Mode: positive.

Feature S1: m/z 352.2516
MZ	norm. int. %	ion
81.0700	36	C6H9+
93.0699	24	C7H9+
95.0855	41	C7H11+
107.0855	29	C8H11+
109.1012	37	C8H13+
119.0855	29	C9H11+
121.1012	30
124.0063	41	C2H6NO3S+
133.1011	40	C10H13+
145.1012	25	C11H13+
147.1168	25	C11H15+
165.1274	32	C11H17O+
173.1326	41	C13H17+
299.2006	36
317.2108	100
334.2414	71	C17H36NO3S+ loss of H2O
335.2212	33
352.2557	27
Assignment: Ion C17H38NO4S+, likely [M+H]+ of C17H37NO4S; structure open. Estimated probability 0.90. Elutes at 589 s.

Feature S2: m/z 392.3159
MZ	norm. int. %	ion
81.0700	80	C6H9+
93.0699	28	C7H9+
95.0855	87	C7H11+
102.0550	28	C4H8NO2+
107.0855	40	C8H11+
109.1012	77	C8H13+
119.0855	12	C9H11+
120.0655	84	C4H10NO3+
121.1011	38
123.1168	32	C9H15+
135.0804	12	C9H11O+
135.1168	48	C10H15+
149.0962	16	C10H13O+
149.1325	56	C11H17+
188.1281	100	C9H18NO3+
205.1951	20	C15H25+
272.2091	25
392.3172	22	precursor
Assignment: Ion C24H42NO3+, likely [M+H]+ of C24H41NO3; structure open. Estimated probability 0.78. Elutes at 584 s.

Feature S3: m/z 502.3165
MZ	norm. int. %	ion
80.0496	29	C5H6N+
82.0652	57	C5H8N+
97.0648	27	C6H9O+
124.0756	10	C7H10NO+
149.0960	4	C10H13O+
167.1067	4	C10H15O2+
176.1068	5	C11H14NO+
194.1174	12	C11H16NO2+
397.2373	13	C25H33O4+
422.2688	9	C27H36NO3+ loss of C2H8O3
425.2322	4	C26H33O5+ loss of C3H11NO
439.2467	4	C27H35O5+ loss of C2H9NO
440.2794	32	C27H38NO4+ loss of C2H6O2
457.2582	49	C27H37O6+ loss of C2H7N
458.2897	9	C27H40NO5+ loss of C2H4O
484.3055	13	C29H42NO5+ loss of H2O
485.2532	68
502.3160	100	precursor
Assignment: Composition C29H44NO6+; not identified further. This scan alone may not settle the call. Estimated probability 0.96. Elutes at 587 s.

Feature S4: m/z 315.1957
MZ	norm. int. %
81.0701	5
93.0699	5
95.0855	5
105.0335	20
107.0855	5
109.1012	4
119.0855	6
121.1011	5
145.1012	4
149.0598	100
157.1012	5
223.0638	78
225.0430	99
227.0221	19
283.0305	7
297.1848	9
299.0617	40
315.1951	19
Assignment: Composition C20H27O3+; not identified further. Some main peaks are unassigned, so the spectrum may be mixed. Elutes at 596 s.

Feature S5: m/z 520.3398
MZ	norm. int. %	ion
81.0701	5	C6H9+
86.0965	9	C5H12N+
93.0699	5	C7H9+
95.0492	5	C6H7O+
95.0856	6	C7H11+
100.1120	4	C6H14N+
105.0698	4	C8H9+
107.0856	6	C8H11+
109.1012	6	C8H13+
119.0855	5	C9H11+
121.1011	5
124.9997	5	C2H6O4P+
133.1010	5	C10H13+
144.1019	6	C7H14NO2+
145.1012	5	C11H13+
184.0733	100	C5H15NO4P+
236.1493	25
502.3539	6
Assignment: Tentatively the lipid LPC 18:2 (C26H50NO7P, [M+H]+). Estimated probability 0.55. Elutes at 599 s.

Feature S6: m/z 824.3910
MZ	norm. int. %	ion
81.0700	4
83.0493	29	C5H7O+
87.0441	14	C4H7O2+
95.0855	5	C7H11+
101.0599	6	C5H9O2+
107.0855	4
109.1010	3
121.1010	4
155.0702	100	C8H11O3+
169.0858	13	C9H13O3+
173.0808	13	C8H13O4+
241.1067	11	C12H17O5+
255.1221	6	C13H19O5+
259.1174	16	C12H19O6+
309.2417	6	C19H33O3+
345.1544	11	C16H25O8+
359.1704	3
431.1906	4
Assignment: Ion C37H62NO19+, likely [M+NH4]+ of C37H58O19; structure open. Estimated probability 0.80. Elutes at 590 s.
Possible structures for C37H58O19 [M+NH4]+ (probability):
  COC(=O)CC(C)OC(=O)CC(C)OC(=O)CC(C)OC(=O)CC(C)OC(=O)CC(C)OC(=O)CC(C)OC(=O)CC(C)OC(=O)CC(C)OC(=O)CC(C)O (in silico): 11%
  not listed: 89%

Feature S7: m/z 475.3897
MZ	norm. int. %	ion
81.0700	21	C6H9+
93.0699	12	C7H9+
95.0855	24	C7H11+
105.0699	7	C8H9+
107.0855	17	C8H11+
109.1011	19	C8H13+
115.0389	7	C5H7O3+
121.1011	13
123.1167	10	C9H15+
133.1012	7	C10H13+
135.1167	12	C10H15+
149.1326	10	C11H17+
154.0861	20	C8H12NO2+
171.1131	14	C8H15N2O2+
186.1125	45	C9H16NO3+
203.1391	78	C9H19N2O3+
271.2016	50	C14H27N2O3+
475.3902	100	precursor
Assignment: Ion formula probably C29H51N2O3+. Estimated probability 0.56. Elutes at 591 s.

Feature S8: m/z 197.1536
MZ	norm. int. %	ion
81.0700	24	C6H9+
83.0857	11	C6H11+
95.0491	11	C6H7O+
95.0856	32	C7H11+
107.0856	10	C8H11+ loss of C4H10O2
109.1013	19	C8H13+ loss of C4H8O2
111.0805	13	C7H11O+ loss of C5H10O
119.0855	9	C9H11+ loss of C3H10O2
123.0804	13	C8H11O+ loss of C4H10O
123.1168	13	C9H15+ loss of C3H6O2
133.1010	8	C10H13+ loss of C2H8O2
135.1169	11	C10H15+ loss of C2H6O2
137.1324	18	C10H17+ loss of C2H4O2
141.0546	13
141.0909	95	C8H13O2+ loss of C4H8
155.1429	12	C10H19O+ loss of C2H2O
179.1067	29
197.1536	100	precursor
Assignment: Ion C12H21O2+, likely [M+H]+ of C12H20O2; structure open. Estimated probability 0.88. Elutes at 598 s.

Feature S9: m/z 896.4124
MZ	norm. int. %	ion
87.0441	11	C4H7O2+
155.0702	100	C8H11O3+
173.0808	10	C8H13O4+
191.0913	3
241.1070	18	C12H17O5+
259.1176	15	C12H19O6+
277.1282	3
327.1438	4	C16H23O7+
345.1545	12	C16H25O8+
363.1649	2
431.1909	4	C20H31O10+
Assignment: [M+NH4]+ of C40H62O21, probably CC(O)CC(=O)OC(C)CC(=O)OC(C)CC(=O)OC(C)CC(=O)OC(C)CC(=O)OC(C)CC(=O)OC(C)CC(=O)OC(C)CC(=O)OC(C)CC(=O)OC(C)CC(=O)O. Estimated probability 0.71. Elutes at 591 s.
Possible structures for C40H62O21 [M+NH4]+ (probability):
  CC(O)CC(=O)OC(C)CC(=O)OC(C)CC(=O)OC(C)CC(=O)OC(C)CC(=O)OC(C)CC(=O)OC(C)CC(=O)OC(C)CC(=O)OC(C)CC(=O)OC(C)CC(=O)O: 71%
  not listed: 29%

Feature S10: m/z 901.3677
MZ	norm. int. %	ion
81.0702	9	C6H9+
95.0857	10	C7H11+
107.0853	10	C8H11+
109.1011	9	C8H13+
119.0855	8	C9H11+
133.1010	11	C10H13+
135.0798	8	C9H11O+
145.1015	8	C11H13+
195.0629	37	C8H12NaO4+
213.0729	10	C8H14NaO5+
281.0997	73	C12H18NaO6+
299.1092	11	C12H20NaO7+
367.1353	47	C16H24NaO8+
385.1491	11	C18H25O9+
453.1725	29	C20H30NaO10+
471.1827	9	C20H32NaO11+
539.2090	26	C24H36NaO12+
901.3669	100	precursor
Assignment: [M+Na]+ of C40H62O21, probably CC(O)CC(=O)OC(C)CC(=O)OC(C)CC(=O)OC(C)CC(=O)OC(C)CC(=O)OC(C)CC(=O)OC(C)CC(=O)OC(C)CC(=O)OC(C)CC(=O)OC(C)CC(=O)O. Estimated probability 0.73. Elutes at 591 s.
Possible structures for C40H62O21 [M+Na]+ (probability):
  CC(O)CC(=O)OC(C)CC(=O)OC(C)CC(=O)OC(C)CC(=O)OC(C)CC(=O)OC(C)CC(=O)OC(C)CC(=O)OC(C)CC(=O)OC(C)CC(=O)OC(C)CC(=O)O: 73%
  not listed: 27%

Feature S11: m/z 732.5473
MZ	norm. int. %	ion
81.0701	3
95.0489	3
95.0857	2
97.0648	5	C6H9O+
99.0804	6	C6H11O+
101.0960	5	C6H13O+
107.0855	3
109.1012	3
115.0753	17	C6H11O2+
117.0910	100	C6H13O2+
121.1013	3
157.1220	2
175.1328	38	C9H19O3+
233.1746	15	C12H25O4+
236.1489	5	C10H22NO5+
291.2175	3
447.3474	3
732.5386	6	precursor
Assignment: [M+NH4]+ of C36H74O13; best candidate, uncertain: PPG (12), CC(O)COC(C)COC(C)COC(C)COC(C)COC(C)COC(C)COC(C)COC(C)COC(C)COC(C)COC(C)CO. Likely class: Organooxygen compounds. Estimated probability 0.67. Elutes at 592 s.
Possible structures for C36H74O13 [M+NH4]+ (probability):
  PPG (12), CC(O)COC(C)COC(C)COC(C)COC(C)COC(C)COC(C)COC(C)COC(C)COC(C)COC(C)COC(C)CO: 67%
  OCCCOCCCOCCCOCCCOCCCOCCCOCCCOCCCOCCCOCCCOCCCOCCCO: 5%
  not listed: 28%

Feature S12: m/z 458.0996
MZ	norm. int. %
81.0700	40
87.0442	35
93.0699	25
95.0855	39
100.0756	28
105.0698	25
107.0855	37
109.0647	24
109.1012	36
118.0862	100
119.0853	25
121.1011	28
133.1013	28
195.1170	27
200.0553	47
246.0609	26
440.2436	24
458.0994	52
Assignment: By mass alone: 133.1013 C10H13+, 119.0853 C9H11+, 118.0862 C5H12NO2+, 109.1012 C8H13+, 109.0647 C7H9O+, 107.0855 C8H11+, 105.0698 C8H9+, 100.0756 C5H10NO+, 95.0855 C7H11+, 93.0699 C7H9+, 87.0442 C4H7O2+, 81.0700 C6H9+. No formula scored well. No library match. Elutes at 584 s.

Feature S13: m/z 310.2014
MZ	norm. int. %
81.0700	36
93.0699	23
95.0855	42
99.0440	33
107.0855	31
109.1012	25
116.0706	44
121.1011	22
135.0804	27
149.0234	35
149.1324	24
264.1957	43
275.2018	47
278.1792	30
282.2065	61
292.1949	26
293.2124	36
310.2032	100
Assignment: Mass differences fit CO to 282.2065, CH2O2 to 264.1957. By mass alone: 149.1324 C11H17+, 135.0804 C9H11O+, 116.0706 C5H10NO2+, 109.1012 C8H13+, 107.0855 C8H11+, 99.0440 C5H7O2+, 95.0855 C7H11+, 93.0699 C7H9+, 81.0700 C6H9+. No formula scored well. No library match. Elutes at 595 s.

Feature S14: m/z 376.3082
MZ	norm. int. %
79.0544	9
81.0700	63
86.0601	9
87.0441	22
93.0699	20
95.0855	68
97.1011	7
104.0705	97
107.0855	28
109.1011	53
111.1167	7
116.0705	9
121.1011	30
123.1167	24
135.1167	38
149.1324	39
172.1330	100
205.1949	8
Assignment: By mass alone: 172.1330 C9H18NO2+, 149.1324 C11H17+, 135.1167 C10H15+, 123.1167 C9H15+, 116.0705 C5H10NO2+, 111.1167 C8H15+, 109.1011 C8H13+, 107.0855 C8H11+, 104.0705 C4H10NO2+, 97.1011 C7H13+, 95.0855 C7H11+, 93.0699 C7H9+, 87.0441 C4H7O2+, 86.0601 C4H8NO+, 81.0700 C6H9+, 79.0544 C6H7+. No formula scored well. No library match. Elutes at 584 s.

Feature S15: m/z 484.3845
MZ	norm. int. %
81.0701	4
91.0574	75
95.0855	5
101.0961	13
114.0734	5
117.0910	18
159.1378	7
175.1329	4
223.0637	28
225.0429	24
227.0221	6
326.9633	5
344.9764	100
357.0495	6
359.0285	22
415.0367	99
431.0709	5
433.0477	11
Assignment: Composition C24H54NO8+; not identified further. This scan alone may not settle the call. Some main peaks are unassigned, so the spectrum may be mixed. Elutes at 590 s.

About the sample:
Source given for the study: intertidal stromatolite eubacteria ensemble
Instrument: Q Exactive
Setting: stromatolite barrage pool
Method: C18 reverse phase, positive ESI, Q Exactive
Material: pool water (dissolved organic matter)
Site: S7
Extract: methanol (100%)
Dataset: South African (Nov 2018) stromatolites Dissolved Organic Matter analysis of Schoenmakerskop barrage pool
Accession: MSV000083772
